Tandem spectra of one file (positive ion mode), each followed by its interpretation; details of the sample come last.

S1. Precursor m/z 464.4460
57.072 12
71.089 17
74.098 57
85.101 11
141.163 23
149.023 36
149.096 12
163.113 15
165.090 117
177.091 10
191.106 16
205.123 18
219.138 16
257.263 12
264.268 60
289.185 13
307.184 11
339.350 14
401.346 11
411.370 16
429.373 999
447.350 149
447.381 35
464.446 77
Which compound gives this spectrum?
Best ion formula, uncertain: C30H58NO2+. Another ion of the same compound would help confirm this. Some main peaks are unassigned, so the spectrum may be mixed. tR 328 s.

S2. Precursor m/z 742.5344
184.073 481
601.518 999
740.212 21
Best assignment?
Best ion formula, uncertain: C41H77NO8P+. Estimated probability 0.82. tR 392 s.
Peak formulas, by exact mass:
184.073 C5H15NO4P+
601.518 C39H69O4+

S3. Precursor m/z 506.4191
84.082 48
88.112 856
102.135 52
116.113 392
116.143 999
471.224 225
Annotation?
Low-mass fragments fit 116.143 C7H18N+, 88.112 C5H14N+. No formula scored well. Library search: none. tR 489 s.

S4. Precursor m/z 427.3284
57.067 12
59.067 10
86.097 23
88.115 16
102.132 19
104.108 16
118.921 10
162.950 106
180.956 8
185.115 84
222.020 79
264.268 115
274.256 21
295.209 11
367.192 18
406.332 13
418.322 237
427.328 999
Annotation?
Low-mass fragments fit 104.108 C5H14NO+, 86.097 C5H12N+. No formula scored well. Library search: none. tR 496 s.

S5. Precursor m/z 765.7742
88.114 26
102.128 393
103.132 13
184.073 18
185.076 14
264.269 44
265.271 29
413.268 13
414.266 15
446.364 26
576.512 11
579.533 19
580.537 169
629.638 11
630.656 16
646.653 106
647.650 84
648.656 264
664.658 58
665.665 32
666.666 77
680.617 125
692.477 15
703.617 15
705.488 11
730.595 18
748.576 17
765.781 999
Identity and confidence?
Low-mass fragments fit 102.128 C6H16N+, 88.114 C5H14N+. No formula scored well. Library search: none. tR 543 s.

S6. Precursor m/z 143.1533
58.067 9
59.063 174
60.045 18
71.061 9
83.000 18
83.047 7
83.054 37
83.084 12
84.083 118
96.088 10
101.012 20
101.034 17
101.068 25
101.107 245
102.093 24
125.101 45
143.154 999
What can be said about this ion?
Losses from the precursor: C3H6 to 101.107. Low-mass fragments fit 101.107 C5H13N2+. No formula scored well. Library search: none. tR 308 s.

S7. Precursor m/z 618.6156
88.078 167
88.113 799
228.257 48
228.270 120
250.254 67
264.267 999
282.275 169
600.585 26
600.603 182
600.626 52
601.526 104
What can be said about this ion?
Best ion formula, uncertain: C41H80NO2+. Estimated probability 0.85. tR 486 s.
Peak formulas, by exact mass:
88.113 C5H14N+
228.270 C15H34N+
250.254 C17H32N+
264.267 C18H34N+

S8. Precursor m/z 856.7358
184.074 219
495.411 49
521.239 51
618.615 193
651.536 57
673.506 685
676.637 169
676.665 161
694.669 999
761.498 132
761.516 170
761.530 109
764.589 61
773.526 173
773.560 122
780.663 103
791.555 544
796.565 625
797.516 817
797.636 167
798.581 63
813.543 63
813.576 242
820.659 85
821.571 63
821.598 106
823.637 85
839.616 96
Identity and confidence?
Best ion formula, uncertain: C54H98NO6+. tR 488 s.

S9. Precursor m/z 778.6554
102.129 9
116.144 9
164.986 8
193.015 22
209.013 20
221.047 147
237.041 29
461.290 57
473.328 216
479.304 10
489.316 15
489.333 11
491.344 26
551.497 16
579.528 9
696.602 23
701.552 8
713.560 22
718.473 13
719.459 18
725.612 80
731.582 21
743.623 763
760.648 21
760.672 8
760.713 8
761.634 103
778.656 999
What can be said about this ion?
Losses from the precursor: NH3 to 761.634, H2O + NH3 to 743.623. No formula scored well. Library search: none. tR 546 s.

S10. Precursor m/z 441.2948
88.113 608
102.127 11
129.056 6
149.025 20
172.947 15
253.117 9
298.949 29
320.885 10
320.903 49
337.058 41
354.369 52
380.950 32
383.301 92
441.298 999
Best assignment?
Best ion formula, uncertain: C26H42NaO4+. Another ion of the same compound would help confirm this. tR 301 s.

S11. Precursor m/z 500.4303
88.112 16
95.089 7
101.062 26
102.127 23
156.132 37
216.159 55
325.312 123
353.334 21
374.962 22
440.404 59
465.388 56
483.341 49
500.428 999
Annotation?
Best ion formula, uncertain: C29H58NO5+. tR 331 s.

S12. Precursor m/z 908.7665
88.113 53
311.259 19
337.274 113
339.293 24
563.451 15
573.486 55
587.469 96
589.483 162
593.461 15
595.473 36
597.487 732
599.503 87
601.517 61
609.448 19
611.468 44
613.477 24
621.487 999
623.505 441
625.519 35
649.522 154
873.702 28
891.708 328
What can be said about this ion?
Likely siloxane background ion. A better scan would help confirm this. Estimated probability 0.93. tR 563 s.

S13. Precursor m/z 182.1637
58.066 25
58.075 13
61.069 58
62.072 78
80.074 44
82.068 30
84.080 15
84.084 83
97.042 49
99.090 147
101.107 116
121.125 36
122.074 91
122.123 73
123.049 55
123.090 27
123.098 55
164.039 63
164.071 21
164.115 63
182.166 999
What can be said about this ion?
Best ion formula, uncertain: C10H20N3+. The call may need more than this one scan. tR 308 s.

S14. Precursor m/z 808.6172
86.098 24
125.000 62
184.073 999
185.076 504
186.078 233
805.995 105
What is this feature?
Best ion formula, uncertain: C47H87NO7P+. Estimated probability 0.87. tR 367 s.
Peak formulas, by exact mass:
125.000 C2H6O4P+
184.073 C5H15NO4P+

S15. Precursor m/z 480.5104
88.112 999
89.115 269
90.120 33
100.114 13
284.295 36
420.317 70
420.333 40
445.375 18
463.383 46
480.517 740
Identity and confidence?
Low-mass fragments fit 88.112 C5H14N+. Ranked ion formulas (unconfirmed): C32H66NO+ (46% of fragment height). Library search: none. tR 473 s.

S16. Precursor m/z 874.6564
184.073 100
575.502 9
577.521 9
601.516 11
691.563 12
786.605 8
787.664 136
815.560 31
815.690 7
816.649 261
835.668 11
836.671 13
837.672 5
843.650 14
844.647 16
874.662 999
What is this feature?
Best ion formula, uncertain: C50H92NNaO7P+. What was isolated is the M+2 isotope of that ion. tR 470 s.

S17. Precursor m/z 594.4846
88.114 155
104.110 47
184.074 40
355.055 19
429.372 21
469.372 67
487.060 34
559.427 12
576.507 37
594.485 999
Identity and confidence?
Best ion formula, uncertain: C32H69NO6P+. tR 341 s.

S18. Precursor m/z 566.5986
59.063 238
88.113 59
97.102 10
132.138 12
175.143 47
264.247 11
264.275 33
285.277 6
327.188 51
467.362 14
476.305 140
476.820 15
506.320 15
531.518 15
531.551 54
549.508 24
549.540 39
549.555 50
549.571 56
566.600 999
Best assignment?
Losses from the precursor: NH3 to 549.571. Low-mass fragments fit 88.113 C5H14N+. No formula scored well. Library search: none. tR 501 s.

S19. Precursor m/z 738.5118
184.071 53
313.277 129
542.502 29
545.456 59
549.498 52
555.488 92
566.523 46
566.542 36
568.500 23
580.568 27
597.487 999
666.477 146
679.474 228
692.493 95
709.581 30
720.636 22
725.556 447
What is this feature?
The ion is C41H73NO8P+. tR 359 s.

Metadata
Organism: Rattus norvegicus
Treatment: untrained control
Sex: Male
Strain: low capacity runner (LCR)
Time: 4 week of age
Method: RP LC-QTOF
Material: plasma
Study: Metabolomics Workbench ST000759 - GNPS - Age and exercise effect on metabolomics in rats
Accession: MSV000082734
